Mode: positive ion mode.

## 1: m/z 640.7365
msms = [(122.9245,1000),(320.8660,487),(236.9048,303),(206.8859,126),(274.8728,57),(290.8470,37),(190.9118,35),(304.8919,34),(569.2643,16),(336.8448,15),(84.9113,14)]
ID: Likely inorganic or metal-containing ion. (p = 0.80). Observed at 1.0 min.

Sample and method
Sample origin: Solanum lycopersicum
Instrument: Q Exactive
Preparation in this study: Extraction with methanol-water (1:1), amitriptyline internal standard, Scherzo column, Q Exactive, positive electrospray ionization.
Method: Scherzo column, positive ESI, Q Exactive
Time: 3 days post planting
Extract: methanol-water (1:1)
Material: Seedling
Data set: Tomato Endophyte Positive Mode
Repository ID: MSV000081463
